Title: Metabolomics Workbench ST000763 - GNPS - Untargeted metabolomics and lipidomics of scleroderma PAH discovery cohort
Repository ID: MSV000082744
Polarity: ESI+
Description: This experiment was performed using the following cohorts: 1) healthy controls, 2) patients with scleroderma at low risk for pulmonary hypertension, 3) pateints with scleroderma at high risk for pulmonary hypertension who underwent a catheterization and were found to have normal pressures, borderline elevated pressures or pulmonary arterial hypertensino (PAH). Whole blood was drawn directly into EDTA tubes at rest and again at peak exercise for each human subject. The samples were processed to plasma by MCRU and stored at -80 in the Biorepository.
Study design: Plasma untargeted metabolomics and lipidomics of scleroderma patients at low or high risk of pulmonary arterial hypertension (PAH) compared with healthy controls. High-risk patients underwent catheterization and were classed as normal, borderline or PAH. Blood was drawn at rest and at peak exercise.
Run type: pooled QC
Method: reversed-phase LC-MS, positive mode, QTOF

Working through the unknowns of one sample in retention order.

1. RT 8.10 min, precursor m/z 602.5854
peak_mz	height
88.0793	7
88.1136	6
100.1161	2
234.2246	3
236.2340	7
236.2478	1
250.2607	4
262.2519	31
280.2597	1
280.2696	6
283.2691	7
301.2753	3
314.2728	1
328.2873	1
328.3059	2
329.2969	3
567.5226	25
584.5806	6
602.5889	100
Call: Composition C40H76NO2+; not identified further. A better scan would help confirm this.

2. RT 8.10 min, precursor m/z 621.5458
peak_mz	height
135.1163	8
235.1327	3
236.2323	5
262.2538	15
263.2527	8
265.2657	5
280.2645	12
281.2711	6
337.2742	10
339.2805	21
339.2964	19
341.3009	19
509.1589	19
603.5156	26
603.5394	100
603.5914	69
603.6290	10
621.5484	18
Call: Ion formula probably C39H73O5+. Another ion of the same compound would help confirm this.

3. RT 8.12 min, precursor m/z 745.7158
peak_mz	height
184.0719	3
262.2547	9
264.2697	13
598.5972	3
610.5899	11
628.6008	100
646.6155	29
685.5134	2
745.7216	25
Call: Candidate ion formulas, none certain: C48H93N2O3+ (score 0.60, explains 73%). The first would be C48H92N2O3 as [M+H]+. Under C48H93N2O3+: fragment formulas: 646.6155 C42H80NO3+, 628.6008 C42H78NO2+, 264.2697 C18H34N+, 262.2547 C18H32N+. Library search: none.

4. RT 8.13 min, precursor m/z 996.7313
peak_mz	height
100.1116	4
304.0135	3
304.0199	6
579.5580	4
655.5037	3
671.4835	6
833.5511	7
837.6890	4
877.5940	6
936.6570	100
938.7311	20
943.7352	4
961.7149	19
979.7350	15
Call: Likely the lipid Hex2Cer 42:1;O2 (C54H103NO13, [M+Na]+). Another ion of the same compound would help confirm this. (p = 0.73).
Assigned peaks: 100.1116 C6H14N+ | 979.7350 C54H102NNaO12+•

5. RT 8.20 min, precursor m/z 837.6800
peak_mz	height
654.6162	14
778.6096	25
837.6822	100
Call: Likely the lipid SM 42:1;O2 (C47H95N2O6P, [M+Na]+). (p = 0.86).
Assigned peaks: 778.6096 C44H86NNaO6P+ | 837.6822 precursor

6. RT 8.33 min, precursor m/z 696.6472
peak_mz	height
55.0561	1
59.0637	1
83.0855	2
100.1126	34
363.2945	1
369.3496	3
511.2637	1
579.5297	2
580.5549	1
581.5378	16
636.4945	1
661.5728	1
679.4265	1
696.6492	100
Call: Ion formula probably C43H86NO5+. (p = 0.77).
Assigned peaks: 83.0855 C6H11+ | 100.1126 C6H14N+ | 696.6492 precursor

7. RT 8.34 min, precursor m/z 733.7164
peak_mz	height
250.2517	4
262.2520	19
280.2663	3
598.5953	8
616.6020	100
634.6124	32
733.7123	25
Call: Candidate ion formulas, none certain: C47H93N2O3+ (score 0.60, explains 54%). The first would be C47H92N2O3 as [M+H]+. Under C47H93N2O3+: peaks explained: 634.6124 C41H80NO3+, 616.6020 C41H78NO2+, 262.2520 C18H32N+. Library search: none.

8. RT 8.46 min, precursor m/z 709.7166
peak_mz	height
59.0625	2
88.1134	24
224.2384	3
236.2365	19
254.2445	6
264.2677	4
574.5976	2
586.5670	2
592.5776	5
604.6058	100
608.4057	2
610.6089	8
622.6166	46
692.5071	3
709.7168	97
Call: Candidate ion formulas, none certain: C45H93N2O3+ (score 0.17, explains 34%). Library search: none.

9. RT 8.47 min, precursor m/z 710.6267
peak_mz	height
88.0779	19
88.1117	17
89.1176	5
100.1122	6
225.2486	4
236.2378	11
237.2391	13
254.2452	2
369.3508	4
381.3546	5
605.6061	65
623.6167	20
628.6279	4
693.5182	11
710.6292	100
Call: Ion formula probably C47H84NOS+. (p = 0.66).
Assigned peaks: 88.1117 C5H14N+ | 100.1122 C6H14N+ | 236.2378 C16H30N+ | 369.3508 C27H45+ | 381.3546 C25H49S+ | 710.6292 precursor

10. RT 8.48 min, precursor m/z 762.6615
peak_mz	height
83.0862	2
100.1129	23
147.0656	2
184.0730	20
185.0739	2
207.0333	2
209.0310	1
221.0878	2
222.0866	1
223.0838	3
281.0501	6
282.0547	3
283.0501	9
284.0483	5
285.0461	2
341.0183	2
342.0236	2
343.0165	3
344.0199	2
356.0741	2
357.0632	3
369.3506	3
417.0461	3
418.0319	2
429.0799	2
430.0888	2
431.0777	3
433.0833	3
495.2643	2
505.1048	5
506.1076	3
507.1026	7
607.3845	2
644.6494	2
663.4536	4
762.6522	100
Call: Small ions: 100.1129 C6H14N+, 83.0862 C6H11+. No formula scored well. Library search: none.

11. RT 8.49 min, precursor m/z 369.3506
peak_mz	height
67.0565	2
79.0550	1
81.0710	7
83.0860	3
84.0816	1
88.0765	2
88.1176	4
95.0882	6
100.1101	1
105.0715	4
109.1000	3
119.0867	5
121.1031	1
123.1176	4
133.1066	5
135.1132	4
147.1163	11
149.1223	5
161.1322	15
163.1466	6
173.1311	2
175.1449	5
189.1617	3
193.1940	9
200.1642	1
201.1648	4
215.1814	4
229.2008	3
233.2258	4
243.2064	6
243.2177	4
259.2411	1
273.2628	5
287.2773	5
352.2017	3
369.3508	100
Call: Composition C27H45+; not identified further. Possibly formed in the source.

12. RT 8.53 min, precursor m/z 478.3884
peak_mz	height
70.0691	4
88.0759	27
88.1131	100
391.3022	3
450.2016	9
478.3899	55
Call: Ion formula probably C29H52NO4+. (p = 0.87).
Assigned peaks: 88.0759 C4H10NO+ | 88.1131 C5H14N+ | 478.3899 precursor

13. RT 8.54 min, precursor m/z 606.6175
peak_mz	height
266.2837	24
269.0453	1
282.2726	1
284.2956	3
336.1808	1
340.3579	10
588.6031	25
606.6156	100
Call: Composition C40H80NO2+; not identified further. (p = 1.00).
Assigned peaks: 266.2837 C18H36N+ | 284.2956 C18H38NO+ | 340.3579 C22H46NO+ | 606.6156 precursor
Possible structures for C40H79NO2 [M+H]+ (probability): 43% N-[(E,2S,3R)-3-hydroxyoctadec-4-en-2-yl]docosanamide, CCCCCCCCCCCCCC=CC(O)C(C)NC(=O)CCCCCCCCCCCCCCCCCCCCC | 3% CCCCCCCCCCCCCC=CC(O)CCNC(=O)CCCCCCCCCCCCCCCCCCCCC (in silico) | 3% CCCCCCCCCCCCCC=CCC(CO)NC(=O)CCCCCCCCCCCCCCCCCCCCC (in silico) | 51% not listed

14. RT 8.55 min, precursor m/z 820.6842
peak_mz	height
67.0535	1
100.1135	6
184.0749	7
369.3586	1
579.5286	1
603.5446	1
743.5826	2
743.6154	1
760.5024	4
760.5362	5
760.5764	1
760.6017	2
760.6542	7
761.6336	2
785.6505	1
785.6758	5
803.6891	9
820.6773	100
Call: Neutral losses: H2O + NH3 to 785.6505. Small ions: 67.0535 C5H7+. No formula scored well. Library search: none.

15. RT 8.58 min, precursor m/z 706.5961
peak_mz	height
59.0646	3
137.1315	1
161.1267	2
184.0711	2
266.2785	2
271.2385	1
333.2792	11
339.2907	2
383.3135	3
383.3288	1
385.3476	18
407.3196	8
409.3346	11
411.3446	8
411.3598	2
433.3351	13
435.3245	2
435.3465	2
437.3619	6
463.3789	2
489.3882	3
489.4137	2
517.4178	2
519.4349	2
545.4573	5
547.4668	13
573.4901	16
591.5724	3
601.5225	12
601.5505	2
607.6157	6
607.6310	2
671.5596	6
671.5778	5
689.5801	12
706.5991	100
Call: Ion formula probably C43H80NO6+. A better scan would help confirm this.

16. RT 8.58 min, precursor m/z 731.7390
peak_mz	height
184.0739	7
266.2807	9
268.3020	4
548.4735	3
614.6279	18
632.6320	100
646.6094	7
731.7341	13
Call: Candidate ion formulas, none certain: C48H95N2O2+ (score 0.40, explains 47%). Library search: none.
